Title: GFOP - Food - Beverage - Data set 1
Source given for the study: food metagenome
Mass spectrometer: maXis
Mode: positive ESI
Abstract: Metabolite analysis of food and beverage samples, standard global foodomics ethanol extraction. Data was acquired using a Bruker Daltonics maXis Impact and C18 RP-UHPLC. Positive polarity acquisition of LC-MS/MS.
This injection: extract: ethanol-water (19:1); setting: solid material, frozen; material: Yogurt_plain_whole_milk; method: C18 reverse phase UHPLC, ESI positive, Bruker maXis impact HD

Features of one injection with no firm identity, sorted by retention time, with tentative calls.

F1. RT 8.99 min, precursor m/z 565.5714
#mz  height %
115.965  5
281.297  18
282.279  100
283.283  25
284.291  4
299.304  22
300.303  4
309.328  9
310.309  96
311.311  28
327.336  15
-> [M+H]+ of C36H72N2O2; a weak lead is N-[2-(hexadecanoylamino)ethyl]octadecanamide, CCCCCCCCCCCCCCCCCC(=O)NCCNC(=O)CCCCCCCCCCCCCCC or something close to it. Class: Fatty Acyls.
Peak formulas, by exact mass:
281.297: C18H37N2+
282.279: C18H36NO+
309.328: C20H41N2+
310.309: C20H40NO+
327.336: C20H43N2O+
Candidates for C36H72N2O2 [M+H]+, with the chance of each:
43% N-[2-(hexadecanoylamino)ethyl]octadecanamide, CCCCCCCCCCCCCCCCCC(=O)NCCNC(=O)CCCCCCCCCCCCCCC
57% other

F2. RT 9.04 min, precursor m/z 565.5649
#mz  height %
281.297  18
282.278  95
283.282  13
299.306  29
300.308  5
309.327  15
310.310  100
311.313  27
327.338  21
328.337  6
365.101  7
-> [M+H]+ of C36H72N2O2; a weak lead is N-[2-(hexadecanoylamino)ethyl]octadecanamide, CCCCCCCCCCCCCCCCCC(=O)NCCNC(=O)CCCCCCCCCCCCCCC or something close to it. Class: Fatty Acyls.
Peak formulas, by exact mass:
281.297: C18H37N2+
282.278: C18H36NO+
299.306: C18H39N2O+
309.327: C20H41N2+
310.310: C20H40NO+
327.338: C20H43N2O+
Candidates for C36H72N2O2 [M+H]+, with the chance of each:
43% N-[2-(hexadecanoylamino)ethyl]octadecanamide, CCCCCCCCCCCCCCCCCC(=O)NCCNC(=O)CCCCCCCCCCCCCCC
57% other

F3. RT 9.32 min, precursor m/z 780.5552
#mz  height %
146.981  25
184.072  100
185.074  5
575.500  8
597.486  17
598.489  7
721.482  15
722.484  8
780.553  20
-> Best ion formula, uncertain: C42H80NNaO8P+. Class: Glycerophospholipids.
Peak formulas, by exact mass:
146.981: C2H5NaO4P+
721.482: C39H71NaO8P+ (loss of C3H9N)
780.553: precursor

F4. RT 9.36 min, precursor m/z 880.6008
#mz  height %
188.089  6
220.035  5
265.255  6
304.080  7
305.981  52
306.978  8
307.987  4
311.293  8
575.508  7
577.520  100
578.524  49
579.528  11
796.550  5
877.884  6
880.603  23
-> Likely the lipid PS 41:2 (C47H88NO10P, [M+Na]+). This ion alone may not settle the call.
Peak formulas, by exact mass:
188.089: C6H15NNaO4+
220.035: C5H12NNaO5P+
311.293: C20H39O2+
880.603: precursor

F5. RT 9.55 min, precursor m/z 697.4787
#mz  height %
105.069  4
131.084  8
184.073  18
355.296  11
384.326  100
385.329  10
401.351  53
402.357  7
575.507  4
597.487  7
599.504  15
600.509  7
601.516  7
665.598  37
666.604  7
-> Best ion formula, uncertain: C39H70O8P+. Class: Glycerophospholipids.
Peak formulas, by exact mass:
105.069: C8H9+
184.073: C9H12O4+•
575.507: C37H67O4+
597.487: C39H65O4+ (loss of H5O4P)
599.504: C39H67O4+ (loss of H3PO4)
601.516: C39H69O4+ (loss of HO4P)

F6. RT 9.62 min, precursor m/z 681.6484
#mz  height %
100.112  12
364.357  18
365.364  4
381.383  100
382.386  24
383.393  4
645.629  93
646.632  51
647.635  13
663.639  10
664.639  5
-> [M+H]+ of C42H84N2O4; a weak lead is CCCCCCC(O)CCCCCCCCCCC(=O)NCCCCCCNC(=O)CCCCCCCCCCC(O)CCCCCC or something close to it. Class: Fatty Acyls.
Peak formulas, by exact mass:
100.112: C6H14N+
364.357: C24H46NO+
381.383: C24H49N2O+
645.629: C42H81N2O2+ (loss of 2 H2O)
663.639: C42H83N2O3+ (loss of H2O)
Candidates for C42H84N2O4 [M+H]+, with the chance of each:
51% CCCCCCC(O)CCCCCCCCCCC(=O)NCCCCCCNC(=O)CCCCCCCCCCC(O)CCCCCC
4% CCCCCCCCC(O)CCCCCCCCC(=O)NCCCCCCNC(=O)CCCCCCCCC(O)CCCCCCCC
45% other

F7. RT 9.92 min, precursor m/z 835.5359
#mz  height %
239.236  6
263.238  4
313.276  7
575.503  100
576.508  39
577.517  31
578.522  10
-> A weak lead: PI 34:2, C43H79O13P, [M+H]+.
Peak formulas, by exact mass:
239.236: C16H31O+
263.238: C18H31O+
575.503: C37H67O4+
577.517: C37H69O4+

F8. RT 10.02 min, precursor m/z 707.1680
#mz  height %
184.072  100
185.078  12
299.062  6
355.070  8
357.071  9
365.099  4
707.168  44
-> Likely siloxane background ion. This scan alone may not settle the call.

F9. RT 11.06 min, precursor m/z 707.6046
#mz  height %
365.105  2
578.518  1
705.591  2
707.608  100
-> Best ion formula, uncertain: C44H84ClN2S+. This scan alone may not settle the call.

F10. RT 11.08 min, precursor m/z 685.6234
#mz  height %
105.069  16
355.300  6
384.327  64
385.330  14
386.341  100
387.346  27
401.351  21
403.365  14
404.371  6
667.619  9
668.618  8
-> Best ion formula, uncertain: C44H81N2O3+.
Peak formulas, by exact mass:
355.300: C25H39O+
384.327: C26H42NO+
386.341: C26H44NO+
401.351: C26H45N2O+
Candidates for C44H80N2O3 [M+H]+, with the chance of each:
26% CCCCCCCCCCCCCCCCCC(=O)NCc1cccc(CNC(=O)CCCCCCCCCCC(O)CCCCCC)c1
74% other

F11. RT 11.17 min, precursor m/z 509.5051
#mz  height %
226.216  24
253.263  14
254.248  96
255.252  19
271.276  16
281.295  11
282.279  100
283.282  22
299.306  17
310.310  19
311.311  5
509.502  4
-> [M+H]+ of C32H64N2O2; a weak lead is N-[2-(tetradecanoylamino)ethyl]hexadecanamide, CCCCCCCCCCCCCCCC(=O)NCCNC(=O)CCCCCCCCCCCCC or something close to it. Class: Fatty Acyls.
Peak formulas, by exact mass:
226.216: C14H28NO+
253.263: C16H33N2+
254.248: C16H32NO+
271.276: C16H35N2O+
281.295: C18H37N2+
282.279: C18H36NO+
299.306: C18H39N2O+
310.310: C20H40NO+
509.502: precursor
Candidates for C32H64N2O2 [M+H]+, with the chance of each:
50% N-[2-(tetradecanoylamino)ethyl]hexadecanamide, CCCCCCCCCCCCCCCC(=O)NCCNC(=O)CCCCCCCCCCCCC
50% other

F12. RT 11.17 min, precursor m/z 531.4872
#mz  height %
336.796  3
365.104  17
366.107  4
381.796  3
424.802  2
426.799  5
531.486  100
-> Composition C32H64N2NaO2+; not identified further. This ion alone may not settle the call.

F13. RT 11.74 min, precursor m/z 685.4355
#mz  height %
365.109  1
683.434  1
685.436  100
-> Composition C42H63NaO4P+; not identified further. This ion alone may not settle the call.

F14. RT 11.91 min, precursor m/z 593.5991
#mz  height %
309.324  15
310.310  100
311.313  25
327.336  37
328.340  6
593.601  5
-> [M+H]+ of C38H76N2O2; probably CCCCCCCCCCCCCCCCCC(=O)NCCNC(=O)CCCCCCCCCCCCCCCCC or a near isomer. Class: Fatty Acyls.
Peak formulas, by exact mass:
310.310: C20H40NO+
327.336: C20H43N2O+
593.601: precursor
Candidates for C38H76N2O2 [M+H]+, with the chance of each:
75% CCCCCCCCCCCCCCCCCC(=O)NCCNC(=O)CCCCCCCCCCCCCCCCC
25% other

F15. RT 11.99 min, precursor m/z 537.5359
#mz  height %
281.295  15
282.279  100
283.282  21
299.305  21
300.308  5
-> [M+H]+ of C34H68N2O2; a weak lead is N-[2-(hexadecanoylamino)ethyl]hexadecanamide, CCCCCCCCCCCCCCCC(=O)NCCNC(=O)CCCCCCCCCCCCCCC or something close to it. Class: Fatty Acyls.
Peak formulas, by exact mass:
281.295: C18H37N2+
282.279: C18H36NO+
299.305: C18H39N2O+
Candidates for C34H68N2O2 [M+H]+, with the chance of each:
68% N-[2-(hexadecanoylamino)ethyl]hexadecanamide, CCCCCCCCCCCCCCCC(=O)NCCNC(=O)CCCCCCCCCCCCCCC
32% other
